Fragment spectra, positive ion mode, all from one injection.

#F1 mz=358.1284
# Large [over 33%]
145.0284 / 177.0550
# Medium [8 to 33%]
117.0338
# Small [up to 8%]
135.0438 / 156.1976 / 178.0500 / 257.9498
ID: Ion formula probably C19H20NO6+. (p = 0.83). Observed at 4.4 min.
Peak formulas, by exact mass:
- 117.0338 = C8H5O+
- 135.0438 = C8H7O2+
- 145.0284 = C9H5O2+
- 177.0550 = C10H9O3+ loss of C9H11NO3
- 178.0500 = C9H8NO3+ loss of C10H12O3

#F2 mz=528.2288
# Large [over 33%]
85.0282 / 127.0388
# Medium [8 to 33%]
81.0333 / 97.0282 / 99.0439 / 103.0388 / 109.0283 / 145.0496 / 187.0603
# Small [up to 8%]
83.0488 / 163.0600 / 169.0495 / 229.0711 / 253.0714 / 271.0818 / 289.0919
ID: By mass alone: 169.0495 C8H9O4+, 145.0496 C6H9O4+, 127.0388 C6H7O3+, 109.0283 C6H5O2+, 103.0388 C4H7O3+, 99.0439 C5H7O2+, 97.0282 C5H5O2+, 85.0282 C4H5O2+, 81.0333 C5H5O+. No formula scored well. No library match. Observed at 4.2 min.

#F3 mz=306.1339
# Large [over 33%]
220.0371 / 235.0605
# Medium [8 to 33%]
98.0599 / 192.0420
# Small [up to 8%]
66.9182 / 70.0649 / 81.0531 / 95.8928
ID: [M+H]+ of C16H19NO5; a weak lead is COc1c(C=CC(=O)N2CCCC2)cc2c(c1OC)OCO2 or something close to it. (p = 0.51). Observed at 4.8 min.
Possible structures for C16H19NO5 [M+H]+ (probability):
- COc1c(C=CC(=O)N2CCCC2)cc2c(c1OC)OCO2: 0.23
- COc1cc(C=CC(=O)N2CCCC2)c(OC)c2c1OCO2: 0.23
- none of these: 0.54
Peak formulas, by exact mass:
- 70.0649 = C4H8N+
- 98.0599 = C5H8NO+
- 192.0420 = C10H8O4+•
- 220.0371 = C11H8O5+•
- 235.0605 = C12H11O5+ loss of C4H9N

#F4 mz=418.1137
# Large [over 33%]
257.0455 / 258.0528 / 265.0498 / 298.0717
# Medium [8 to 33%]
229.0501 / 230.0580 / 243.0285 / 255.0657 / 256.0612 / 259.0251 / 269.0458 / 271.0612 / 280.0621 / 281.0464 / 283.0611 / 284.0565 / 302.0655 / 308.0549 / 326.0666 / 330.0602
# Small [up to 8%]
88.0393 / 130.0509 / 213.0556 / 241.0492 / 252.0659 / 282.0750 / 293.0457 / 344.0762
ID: Ion formula probably C20H20NO9+. (p = 0.55). Observed at 5.2 min.
Peak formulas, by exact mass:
- 88.0393 = C3H6NO2+
- 229.0501 = C13H9O4+ loss of C7H11NO5
- 230.0580 = C13H10O4+•
- 241.0492 = C14H9O4+ loss of C6H11NO5
- 243.0285 = C13H7O5+ loss of C7H13NO4
- 252.0659 = C15H10NO3+ loss of C5H10O6
- 255.0657 = C15H11O4+ loss of C5H9NO5
- 256.0612 = C14H10NO4+ loss of C6H10O5
- 258.0528 = C14H10O5+•
- 265.0498 = C16H9O4+ loss of C4H11NO5
- 282.0750 = C16H12NO4+ loss of C4H8O5
- 298.0717 = C16H12NO5+ loss of C4H8O4
- 302.0655 = C15H12NO6+ loss of C5H8O3
- 308.0549 = C17H10NO5+ loss of C3H10O4
- 326.0666 = C17H12NO6+ loss of C3H8O3
- 330.0602 = C16H12NO7+ loss of C4H8O2
- 344.0762 = C17H14NO7+ loss of C3H6O2

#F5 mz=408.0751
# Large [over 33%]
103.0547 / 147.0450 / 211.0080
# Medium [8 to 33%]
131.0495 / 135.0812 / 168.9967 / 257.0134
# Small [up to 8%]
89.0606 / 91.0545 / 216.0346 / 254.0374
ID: By mass alone: 103.0547 C8H7+, 91.0545 C7H7+. No formula scored well. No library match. Observed at 5.1 min.

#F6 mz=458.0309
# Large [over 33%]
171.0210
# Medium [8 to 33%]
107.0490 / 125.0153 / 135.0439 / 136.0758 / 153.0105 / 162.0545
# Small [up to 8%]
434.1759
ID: By mass alone: 136.0758 C8H10NO+, 107.0490 C7H7O+. Tentative formulas, best first: C21H14Cl2N3O5+ 0.22. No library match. Observed at 4.7 min.

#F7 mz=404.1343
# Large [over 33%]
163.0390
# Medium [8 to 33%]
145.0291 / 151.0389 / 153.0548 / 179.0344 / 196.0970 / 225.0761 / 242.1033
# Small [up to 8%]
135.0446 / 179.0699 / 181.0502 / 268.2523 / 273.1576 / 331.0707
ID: Ion formula probably C20H22NO8+. (p = 0.80). Observed at 5.2 min.
Peak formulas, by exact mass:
- 135.0446 = C8H7O2+
- 145.0291 = C9H5O2+
- 151.0389 = C8H7O3+
- 153.0548 = C8H9O3+
- 163.0390 = C9H7O3+
- 179.0344 = C9H7O4+
- 179.0699 = C10H11O3+
- 181.0502 = C9H9O4+
- 196.0970 = C10H14NO3+
- 225.0761 = C11H13O5+ loss of C9H9NO3

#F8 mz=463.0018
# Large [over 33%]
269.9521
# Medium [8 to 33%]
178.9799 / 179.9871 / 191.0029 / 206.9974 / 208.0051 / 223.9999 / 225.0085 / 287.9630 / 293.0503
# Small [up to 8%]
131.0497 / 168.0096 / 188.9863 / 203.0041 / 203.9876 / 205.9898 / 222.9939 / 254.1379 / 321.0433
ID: Tentative formulas, best first: C11H14N4NaO11P2+ 0.11. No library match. Observed at 5.4 min.

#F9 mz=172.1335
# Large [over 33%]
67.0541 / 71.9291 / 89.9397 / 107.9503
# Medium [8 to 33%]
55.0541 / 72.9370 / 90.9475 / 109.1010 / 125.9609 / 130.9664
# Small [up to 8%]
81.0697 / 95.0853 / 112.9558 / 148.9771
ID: Ion formula probably C9H18NO2+. This ion alone may not settle the call. Much of the strong signal is not assigned to this ion. Observed at 4.5 min.

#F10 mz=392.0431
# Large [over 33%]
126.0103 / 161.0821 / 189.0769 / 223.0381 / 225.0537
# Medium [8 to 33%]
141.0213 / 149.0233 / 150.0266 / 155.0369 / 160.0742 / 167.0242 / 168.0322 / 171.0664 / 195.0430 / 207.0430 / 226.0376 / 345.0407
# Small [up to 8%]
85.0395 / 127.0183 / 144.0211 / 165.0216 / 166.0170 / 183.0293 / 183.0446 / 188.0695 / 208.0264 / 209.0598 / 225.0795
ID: By mass alone: 171.0664 C9H7N4+, 161.0821 C8H9N4+. Tentative formulas, best first: C11H15N5O7PS+ 0.42. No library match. Observed at 4.8 min.

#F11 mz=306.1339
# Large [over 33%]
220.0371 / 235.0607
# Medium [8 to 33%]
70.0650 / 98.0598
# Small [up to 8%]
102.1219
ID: [M+H]+ of C16H19NO5; a weak lead is COc1c(C=CC(=O)N2CCCC2)cc2c(c1OC)OCO2 or something close to it. (p = 0.51). Observed at 5.3 min.
Possible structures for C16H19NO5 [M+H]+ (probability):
- COc1c(C=CC(=O)N2CCCC2)cc2c(c1OC)OCO2: 0.23
- COc1cc(C=CC(=O)N2CCCC2)c(OC)c2c1OCO2: 0.23
- none of these: 0.54
Peak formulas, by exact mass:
- 70.0650 = C4H8N+
- 98.0598 = C5H8NO+
- 220.0371 = C11H8O5+•
- 235.0607 = C12H11O5+ loss of C4H9N

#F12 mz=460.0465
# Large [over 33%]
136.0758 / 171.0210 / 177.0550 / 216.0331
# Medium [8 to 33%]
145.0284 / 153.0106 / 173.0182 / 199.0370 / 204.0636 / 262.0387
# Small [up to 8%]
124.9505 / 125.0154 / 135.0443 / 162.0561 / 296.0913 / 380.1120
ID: By mass alone: 136.0758 C8H10NO+. Tentative formulas, best first: C18H19ClNO9S+ 0.08. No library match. Observed at 4.5 min.

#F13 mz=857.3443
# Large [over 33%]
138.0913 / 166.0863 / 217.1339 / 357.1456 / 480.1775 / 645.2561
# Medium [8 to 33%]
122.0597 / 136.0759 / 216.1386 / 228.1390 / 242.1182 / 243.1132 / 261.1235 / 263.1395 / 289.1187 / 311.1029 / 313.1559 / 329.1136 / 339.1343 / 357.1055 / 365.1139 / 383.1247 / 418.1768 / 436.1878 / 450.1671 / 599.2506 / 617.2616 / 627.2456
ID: Ion formula probably C41H53N4O16+. This ion alone may not settle the call. (p = 0.65). Observed at 4.6 min.
Peak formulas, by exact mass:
- 122.0597 = C7H8NO+
- 136.0759 = C8H10NO+
- 138.0913 = C8H12NO+
- 166.0863 = C9H12NO2+
- 216.1386 = C14H18NO+
- 217.1339 = C13H17N2O+
- 228.1390 = C15H18NO+
- 242.1182 = C15H16NO2+
- 243.1132 = C14H15N2O2+
- 261.1235 = C14H17N2O3+
- 263.1395 = C14H19N2O3+
- 289.1187 = C15H17N2O4+
- 311.1029 = C17H15N2O4+
- 313.1559 = C21H19N3+•
- 329.1136 = C17H17N2O5+
- 339.1343 = C19H19N2O4+
- 357.1055 = C15H19NO9+•
- 357.1456 = C19H21N2O5+
- 418.1768 = C24H24N3O4+

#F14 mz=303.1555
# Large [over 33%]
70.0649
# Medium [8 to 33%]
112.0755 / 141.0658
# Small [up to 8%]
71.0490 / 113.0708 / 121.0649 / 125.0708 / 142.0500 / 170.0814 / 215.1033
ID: Ion formula probably C13H23N2O6+. (p = 0.65). Observed at 4.7 min.
Peak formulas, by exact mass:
- 70.0649 = C4H8N+
- 112.0755 = C6H10NO+ loss of C7H13NO5
- 113.0708 = C5H9N2O+ loss of C8H14O5
- 141.0658 = C6H9N2O2+ loss of C7H14O4
- 170.0814 = C8H12NO3+ loss of C5H11NO3

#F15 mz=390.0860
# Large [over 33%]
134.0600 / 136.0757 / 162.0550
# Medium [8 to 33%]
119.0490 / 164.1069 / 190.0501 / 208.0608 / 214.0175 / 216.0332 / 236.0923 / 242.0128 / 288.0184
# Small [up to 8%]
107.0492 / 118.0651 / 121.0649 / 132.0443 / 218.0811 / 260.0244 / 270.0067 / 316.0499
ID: By mass alone: 164.1069 C10H14NO+, 136.0757 C8H10NO+. No formula scored well. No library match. Observed at 5.6 min.

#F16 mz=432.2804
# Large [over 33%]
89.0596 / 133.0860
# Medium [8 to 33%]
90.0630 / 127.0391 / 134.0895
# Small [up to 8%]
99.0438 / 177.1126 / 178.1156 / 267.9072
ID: Likely Nonaethylene glycol, OCCOCCOCCOCCOCCOCCOCCOCCOCCO (C18H38O10, [M+NH4]+). Class: Organooxygen compounds. (p = 0.85). Observed at 4.1 min.
Possible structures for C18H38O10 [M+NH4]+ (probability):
- Nonaethylene glycol, OCCOCCOCCOCCOCCOCCOCCOCCOCCO: 0.85
- none of these: 0.15
Peak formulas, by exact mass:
- 89.0596 = C4H9O2+ from *CCOCCO
- 99.0438 = C5H7O2+
- 127.0391 = C6H7O3+
- 133.0860 = C6H13O3+ from *CCOCCOCCO
- 177.1126 = C8H17O4+ from *CCOCCOCCOCCO

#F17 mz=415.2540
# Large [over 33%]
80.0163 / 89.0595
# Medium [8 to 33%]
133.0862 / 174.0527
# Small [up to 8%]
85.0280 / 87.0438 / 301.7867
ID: Tentatively Nonaethylene glycol, OCCOCCOCCOCCOCCOCCOCCOCCOCCO (C18H38O10, [M+H]+). (p = 0.60). Observed at 4.1 min.
Possible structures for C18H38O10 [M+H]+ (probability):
- Nonaethylene glycol, OCCOCCOCCOCCOCCOCCOCCOCCOCCO: 0.60
- none of these: 0.40
Peak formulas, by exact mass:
- 85.0280 = C4H5O2+
- 87.0438 = C4H7O2+
- 89.0595 = C4H9O2+
- 133.0862 = C6H13O3+

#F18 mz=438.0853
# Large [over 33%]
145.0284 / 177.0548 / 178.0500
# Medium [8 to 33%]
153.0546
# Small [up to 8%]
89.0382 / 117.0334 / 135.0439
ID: The ion is C19H20NO9S+. This scan alone may not settle the call. (p = 0.94). Observed at 4.4 min.
Peak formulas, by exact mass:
- 117.0334 = C8H5O+
- 145.0284 = C9H5O2+
- 153.0546 = C8H9O3+
- 177.0548 = C10H9O3+
- 178.0500 = C9H8NO3+

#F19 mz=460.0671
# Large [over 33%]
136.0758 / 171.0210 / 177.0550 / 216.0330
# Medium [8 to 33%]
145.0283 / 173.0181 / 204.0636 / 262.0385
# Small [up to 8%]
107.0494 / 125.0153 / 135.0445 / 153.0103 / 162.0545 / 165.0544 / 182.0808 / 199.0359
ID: Likely formula C19H19NO9S ([M+Na]+, ion C19H19NNaO9S+). This ion alone may not settle the call. (p = 0.75). Observed at 4.5 min.
Peak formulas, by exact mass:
- 107.0494 = C7H7O+
- 135.0445 = C8H7O2+
- 136.0758 = C8H10NO+
- 162.0545 = C9H8NO2+
- 165.0544 = C9H9O3+
- 177.0550 = C10H9O3+
- 182.0808 = C9H12NO3+
- 199.0359 = C10H8NaO3+
- 204.0636 = C9H11NNaO3+
- 216.0330 = C8H10NO4S+

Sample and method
Organism or sample type: Piper
Acquired on: Orbitrap ID-X
Preparation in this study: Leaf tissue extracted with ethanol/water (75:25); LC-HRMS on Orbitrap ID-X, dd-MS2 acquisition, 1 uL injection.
Extract: ethanol/water 75:25
Material: leaf
Method: LC-HRMS Orbitrap ID-X, dd-MS2, 1 uL injection
Data set: Piper Plants LC-HRMS Screening
